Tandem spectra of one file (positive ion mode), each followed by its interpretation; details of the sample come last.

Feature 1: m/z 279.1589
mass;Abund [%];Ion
87.0422;8;
95.0429;15;
98.9906;12;
149.0231;100;C8H5O3+
150.0211;8;
191.0284;12;
199.0833;7;
204.1071;7;
243.0242;8;
256.9759;13;
Assignment: Ion C16H23O4+, likely [M+H]+ of C16H22O4; structure open. Class: Benzene and substituted derivatives. (p = 0.85). It comes off at 7.8 min.
Candidates for C16H22O4 [M+H]+, with the chance of each: Octyl hydrogen phthalate, CCCCCCCCOC(=O)c1ccccc1C(=O)O, p=0.04; Diisobutyl phthalate, CC(C)COC(=O)c1ccccc1C(=O)OCC(C)C, p=0.04; Dibutyl phthalate, CCCCOC(=O)c1ccccc1C(=O)OCCCC, p=0.03; none of these, p=0.89

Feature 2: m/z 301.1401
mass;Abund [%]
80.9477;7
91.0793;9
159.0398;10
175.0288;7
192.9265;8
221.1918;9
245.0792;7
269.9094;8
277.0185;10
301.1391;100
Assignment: Composition C16H22NaO4+; not identified further. Another ion of the same compound would help confirm this. It comes off at 7.8 min.

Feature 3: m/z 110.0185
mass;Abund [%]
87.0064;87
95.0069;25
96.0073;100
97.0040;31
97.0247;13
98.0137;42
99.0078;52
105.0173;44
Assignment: Reads as magnesium adduct ion (MgC2H7O2Na+). (p = 0.81). It comes off at 8.4 min.

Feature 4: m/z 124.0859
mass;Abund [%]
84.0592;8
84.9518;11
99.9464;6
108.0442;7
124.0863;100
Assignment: Ion formula probably C6H10N3+. A better scan would help confirm this. It comes off at 9.2 min.

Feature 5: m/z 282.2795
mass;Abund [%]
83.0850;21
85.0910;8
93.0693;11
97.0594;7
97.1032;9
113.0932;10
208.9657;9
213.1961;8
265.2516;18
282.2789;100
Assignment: Ion C18H36NO+, likely [M+H]+ of C18H35NO; structure open. It comes off at 9.4 min.

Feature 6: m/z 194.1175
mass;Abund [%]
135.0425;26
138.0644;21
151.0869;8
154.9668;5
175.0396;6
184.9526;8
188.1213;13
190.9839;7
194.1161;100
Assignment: Ion formula probably C11H16NO2+. It comes off at 9.5 min.

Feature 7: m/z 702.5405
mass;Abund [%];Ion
124.9980;27;C2H6O4P+
184.0321;10;
184.0723;100;
266.2792;9;
339.2902;71;C21H39O3+
340.2924;14;
364.2574;17;C18H39NO4P+
462.3249;14;
561.5194;16;C37H69O3+
702.5441;58;C39H77NO7P+ (precursor)
Assignment: Ion formula probably C39H77NO7P+. Class: Glycerophospholipids. (p = 0.75). It comes off at 9.6 min.

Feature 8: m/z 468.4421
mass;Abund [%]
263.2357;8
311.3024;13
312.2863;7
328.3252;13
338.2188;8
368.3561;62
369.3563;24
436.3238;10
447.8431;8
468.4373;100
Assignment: Ion formula probably C29H58NO3+. A better scan would help confirm this. It comes off at 9.8 min.

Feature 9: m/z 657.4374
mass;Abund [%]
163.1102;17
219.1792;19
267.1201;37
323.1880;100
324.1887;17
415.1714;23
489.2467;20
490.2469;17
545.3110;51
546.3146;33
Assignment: Composition C39H61O8+; not identified further. A better scan would help confirm this. It comes off at 9.9 min.

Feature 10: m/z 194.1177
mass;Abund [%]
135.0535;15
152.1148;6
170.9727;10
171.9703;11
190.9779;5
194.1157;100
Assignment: Ion formula probably C11H16NO2+. It comes off at 10.1 min.

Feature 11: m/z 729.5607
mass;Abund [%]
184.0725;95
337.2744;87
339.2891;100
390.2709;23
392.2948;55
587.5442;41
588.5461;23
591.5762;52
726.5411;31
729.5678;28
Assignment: Composition C41H79NO7P+; not identified further. Class: Glycerophospholipids. What was isolated is the M+1 isotope of that ion. (p = 0.91). It comes off at 10.8 min.

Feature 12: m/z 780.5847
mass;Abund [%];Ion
125.0001;4;
184.0732;100;
185.0746;6;
339.2883;3;
361.2725;4;
639.5678;4;C43H75O3+
776.6545;4;
777.6476;5;
778.5798;4;
780.5872;12;
Assignment: Ion formula probably C45H83NO7P+. Class: Glycerophospholipids. A better scan would help confirm this. (p = 0.79). It comes off at 10.9 min.

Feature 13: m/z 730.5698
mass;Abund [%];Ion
184.0721;73;
307.2946;17;
337.2730;49;C21H37O3+
339.2892;65;C21H39O3+
392.2952;36;C27H38NO+
587.5487;21;C36H76O3P+
588.5437;18;C35H75NO3P+
591.5718;29;C39H75O3+
728.5550;100;
730.5699;56;C41H81NO7P+ (precursor)
Assignment: Ion formula probably C41H81NO7P+. Class: Glycerophospholipids. (p = 0.75). It comes off at 10.9 min.

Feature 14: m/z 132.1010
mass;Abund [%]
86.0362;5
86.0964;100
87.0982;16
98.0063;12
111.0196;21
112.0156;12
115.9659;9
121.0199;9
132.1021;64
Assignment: Candidate ion formulas, none certain: C6H14NO2+, score 0.23. Mass differences fit CH2O2 to 86.0964. It comes off at 11.0 min.

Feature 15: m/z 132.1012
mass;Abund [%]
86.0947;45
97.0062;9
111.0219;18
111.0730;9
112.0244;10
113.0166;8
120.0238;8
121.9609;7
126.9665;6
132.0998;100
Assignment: Mass differences fit CH2O2 to 86.0947. It comes off at 11.8 min.

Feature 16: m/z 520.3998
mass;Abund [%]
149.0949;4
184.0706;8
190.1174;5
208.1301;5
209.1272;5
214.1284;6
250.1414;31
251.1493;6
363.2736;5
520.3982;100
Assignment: Unassigned. It comes off at 12.0 min.

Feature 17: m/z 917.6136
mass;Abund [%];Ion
163.1099;28;C11H15O+
415.1741;100;C23H27O7+
416.1783;21;
471.2373;87;C27H35O7+
472.2394;19;
527.2990;88;C31H43O7+
581.2387;24;C32H37O10+
693.3635;22;C40H53O10+
749.4252;62;C44H61O10+
750.4328;25;
Assignment: Tentatively CC(C)(C)c1cc(CCC(=O)OCC(CO)(COC(=O)CCc2cc(C(C)(C)C)c(O)c(C(C)(C)C)c2)COC(=O)CCc2cc(C(C)(C)C)c(O)c(C(C)(C)C)c2)cc(C(C)(C)C)c1O (C56H84O10, [M+H]+). (p = 0.65). It comes off at 12.2 min.
Candidates for C56H84O10 [M+H]+, with the chance of each: CC(C)(C)c1cc(CCC(=O)OCC(CO)(COC(=O)CCc2cc(C(C)(C)C)c(O)c(C(C)(C)C)c2)COC(=O)CCc2cc(C(C)(C)C)c(O)c(C(C)(C)C)c2)cc(C(C)(C)C)c1O, p=0.65; none of these, p=0.35

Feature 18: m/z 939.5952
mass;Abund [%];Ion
219.1732;11;
415.1759;5;C23H27O7+
416.1795;6;
471.2391;7;C27H35O7+
472.2399;7;
527.2970;6;
528.3015;9;
935.6467;18;
936.6312;5;
939.5959;100;C56H84NaO10+ (precursor)
Assignment: Ion formula probably C56H84NaO10+. Another ion of the same compound would help confirm this. (p = 0.86). It comes off at 12.3 min.

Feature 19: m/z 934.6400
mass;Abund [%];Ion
163.1125;26;C11H15O+
219.1751;71;C15H23O+
415.1783;100;
471.2374;86;C27H35O7+
472.2402;31;
527.2964;98;C31H43O7+
528.3060;36;
581.2390;54;C32H37O10+
637.3060;32;
934.6370;94;C56H88NO10+ (precursor)
Assignment: Ion formula probably C56H88NO10+. (p = 0.88). It comes off at 12.3 min.

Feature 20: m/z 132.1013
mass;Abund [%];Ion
86.0952;100;C5H12N+
97.9895;9;
100.0129;7;
107.0145;17;
110.0136;9;
111.0219;14;
115.9628;12;
132.1010;86;C6H14NO2+ (precursor)
Assignment: [M+H]+ of C6H13NO2; a weak lead is Leucine, CC(C)CC(N)C(=O)O or something close to it. Class: Carboxylic acids and derivatives. (p = 0.53). It comes off at 12.4 min.
Candidates for C6H13NO2 [M+H]+, with the chance of each: Leucine, CC(C)CC(N)C(=O)O, p=0.53; Isoleucine, CCC(C)C(N)C(=O)O, p=0.06; none of these, p=0.41

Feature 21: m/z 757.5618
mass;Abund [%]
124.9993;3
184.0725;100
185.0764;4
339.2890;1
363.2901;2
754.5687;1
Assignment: Tentatively the lipid PC 34:3 (C42H78NO8P, [M+H]+). What was isolated is the M+1 isotope of that ion. (p = 0.50). It comes off at 12.6 min.

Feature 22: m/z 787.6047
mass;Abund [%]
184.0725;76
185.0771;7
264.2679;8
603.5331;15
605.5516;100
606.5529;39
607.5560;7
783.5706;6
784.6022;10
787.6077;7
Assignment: Ion formula probably C44H85NO8P+. What was isolated is the M+1 isotope of that ion. (p = 0.85). It comes off at 12.7 min.

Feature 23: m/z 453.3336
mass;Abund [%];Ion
123.0907;1;
184.0708;1;
186.9733;1;
187.0356;43;C9H8NaO3+
188.0389;4;
189.0390;1;
199.0135;1;
205.0479;4;
446.1901;1;
453.3350;100;C28H46NaO3+ (precursor)
Assignment: Ion formula probably C28H46NaO3+. (p = 0.58). It comes off at 12.8 min.
Candidates for C28H46O3 [M+Na]+, with the chance of each: Cc1c(O)cc2c(c1C=O)OC(C)(CCCC(C)CCCC(C)CCCC(C)C)CC2, p=0.11; Cc1cc(O)c(C=O)c2c1OC(C)(CCCC(C)CCCC(C)CCCC(C)C)CC2, p=0.10; CC(=O)c1c(O)ccc2c1OC(C)(CCCC(C)CCCC(C)CCCC(C)C)CC2, p=0.06; CC(=O)c1cc2c(cc1O)OC(C)(CCCC(C)CCCC(C)CCCC(C)C)CC2, p=0.04; none of these, p=0.69

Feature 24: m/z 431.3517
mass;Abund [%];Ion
85.1001;3;C6H13+
151.0741;5;C9H11O2+
165.0522;3;
165.0904;5;C10H13O2+
167.0687;17;C9H11O3+
207.0988;4;
235.1344;3;C14H19O3+
413.3431;3;C28H45O2+
429.3723;6;
431.3520;100;C28H47O3+ (precursor)
Assignment: Ion formula probably C28H47O3+. (p = 0.81). It comes off at 12.8 min.

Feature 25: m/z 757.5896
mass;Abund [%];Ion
124.9976;3;
184.0724;100;
185.0755;5;
339.2879;4;C21H39O3+
361.2773;2;
362.2766;3;
363.2864;3;
613.5514;3;
617.5890;3;
754.5727;5;
Assignment: Tentatively the lipid SM 37:3;O3 (C42H81N2O7P, [M+H]+). (p = 0.63). It comes off at 13.2 min.

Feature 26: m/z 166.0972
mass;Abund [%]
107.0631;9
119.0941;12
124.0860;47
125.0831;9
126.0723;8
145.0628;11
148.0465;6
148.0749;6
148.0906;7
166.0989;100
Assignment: Candidate ion formulas, none certain: C8H12N3O+, score 0.42. Mass differences fit C2H2O to 124.0860. It comes off at 13.2 min.

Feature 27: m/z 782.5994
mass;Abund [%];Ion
86.0946;3;
124.9982;5;C2H6O4P+
184.0726;100;
185.0739;4;
337.2767;4;
389.3050;7;C25H41O3+
392.2974;3;
779.5760;3;
780.5888;8;
782.5951;11;
Assignment: Ion formula probably C45H85NO7P+. (p = 0.85). It comes off at 13.2 min.

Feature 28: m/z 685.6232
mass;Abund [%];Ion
384.3249;57;C26H42NO+
385.3391;17;C22H45N2O3+
386.3454;100;
387.3497;40;
401.3536;39;C26H45N2O+
667.6143;70;C44H79N2O2+
668.6100;51;
669.6210;12;
683.6145;15;
685.6146;28;C44H81N2O3+ (precursor)
Assignment: Ion formula probably C44H81N2O3+. (p = 0.63). It comes off at 13.3 min.
Candidates for C44H80N2O3 [M+H]+, with the chance of each: CCCCCCCCCCCCCCCCCC(=O)NCc1cccc(CNC(=O)CCCCCCCCCCC(O)CCCCCC)c1, p=0.19; none of these, p=0.81

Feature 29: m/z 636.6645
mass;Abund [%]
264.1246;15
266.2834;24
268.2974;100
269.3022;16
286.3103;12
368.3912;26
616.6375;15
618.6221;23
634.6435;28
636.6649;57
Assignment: Ion C42H86NO2+, likely [M+H]+ of C42H85NO2; structure open. It comes off at 13.4 min.

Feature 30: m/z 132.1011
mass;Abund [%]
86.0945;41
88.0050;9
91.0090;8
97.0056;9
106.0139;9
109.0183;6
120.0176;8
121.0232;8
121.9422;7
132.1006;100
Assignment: Ion formula probably C6H14NO2+. It comes off at 13.5 min.

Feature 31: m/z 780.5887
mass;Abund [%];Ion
184.0728;100;
307.2987;19;C21H39O+
339.2872;21;C21H39O3+
361.2757;24;
387.2886;23;C25H39O3+
389.3025;67;C25H41O3+
392.2924;38;
637.5580;21;C43H73O3+
778.5733;65;
780.5856;57;C45H83NO7P+ (precursor)
Assignment: Ion formula probably C45H83NO7P+. Class: Glycerophospholipids. (p = 0.60). It comes off at 13.6 min.

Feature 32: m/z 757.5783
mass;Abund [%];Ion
184.0733;100;
339.2859;7;C21H39O3+
361.2726;7;
363.2834;6;
613.5427;9;
615.5729;8;
753.5648;10;
754.5688;18;
755.5800;9;
757.5741;25;
Assignment: Tentatively the lipid SM 37:3;O3 (C42H81N2O7P, [M+H]+). (p = 0.60). It comes off at 13.7 min.

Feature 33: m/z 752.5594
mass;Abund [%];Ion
184.0752;7;
337.2727;6;
361.2739;70;C23H37O3+
362.2776;18;
392.2902;31;
484.2809;9;C23H44NNaO6P+
611.5385;22;C39H72NaO3+
612.5464;9;
613.5554;8;C39H74NaO3+
752.5604;100;C41H80NNaO7P+ (precursor)
Assignment: Ion formula probably C41H80NNaO7P+. Another ion of the same compound would help confirm this. (p = 0.82). It comes off at 13.8 min.

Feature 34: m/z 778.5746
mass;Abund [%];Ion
184.0736;100;
361.2737;15;C23H37O3+
387.2925;33;
389.3008;18;C25H41O3+
641.5968;13;
774.6282;11;
775.5413;15;
775.6399;23;
776.6559;26;
778.5705;55;C45H81NO7P+ (precursor)
Assignment: Ion formula probably C45H81NO7P+. Class: Glycerophospholipids. (p = 0.75). It comes off at 13.8 min.

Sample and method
Sample origin: Homo sapiens
Mass spectrometer: maXis
Run details: blank or medium control
Method: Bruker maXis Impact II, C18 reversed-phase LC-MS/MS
Material: sputum
Extract: ethyl acetate and methanol
Clinical group: cystic fibrosis
Title: Longitudinal CF Sputum Samples
